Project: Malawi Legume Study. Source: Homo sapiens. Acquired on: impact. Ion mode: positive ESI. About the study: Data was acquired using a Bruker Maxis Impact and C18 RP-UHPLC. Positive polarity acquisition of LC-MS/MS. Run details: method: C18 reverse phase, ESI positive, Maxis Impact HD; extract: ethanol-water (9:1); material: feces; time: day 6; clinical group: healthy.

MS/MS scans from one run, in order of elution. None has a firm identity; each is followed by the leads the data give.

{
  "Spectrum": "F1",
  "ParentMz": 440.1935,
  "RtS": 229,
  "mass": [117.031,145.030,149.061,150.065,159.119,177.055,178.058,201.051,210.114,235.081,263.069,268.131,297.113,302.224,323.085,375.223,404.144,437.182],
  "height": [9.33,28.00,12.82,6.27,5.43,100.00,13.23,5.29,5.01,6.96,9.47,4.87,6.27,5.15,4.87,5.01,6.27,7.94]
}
Best ion formula, uncertain: C21H30NO9+. This scan alone may not settle the call.
Fragment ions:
- m/z 177.055 C10H9O3+
- m/z 210.114 C11H16NO3+
- m/z 235.081 C9H15O7+
- m/z 297.113 C18H17O4+

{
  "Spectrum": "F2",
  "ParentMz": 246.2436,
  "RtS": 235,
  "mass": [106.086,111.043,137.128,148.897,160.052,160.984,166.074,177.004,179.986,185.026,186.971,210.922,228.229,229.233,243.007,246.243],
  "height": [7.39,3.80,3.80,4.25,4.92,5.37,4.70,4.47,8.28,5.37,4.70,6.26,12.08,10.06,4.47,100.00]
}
Best ion formula, uncertain: C14H32NO2+. This scan alone may not settle the call.

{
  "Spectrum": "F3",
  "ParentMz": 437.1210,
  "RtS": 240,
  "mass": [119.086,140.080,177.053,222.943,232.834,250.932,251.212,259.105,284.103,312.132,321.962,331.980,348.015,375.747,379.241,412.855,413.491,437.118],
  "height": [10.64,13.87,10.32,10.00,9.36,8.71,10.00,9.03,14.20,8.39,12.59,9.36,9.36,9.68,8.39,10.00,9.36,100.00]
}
Best ion formula, uncertain: C22H22NaO8+.
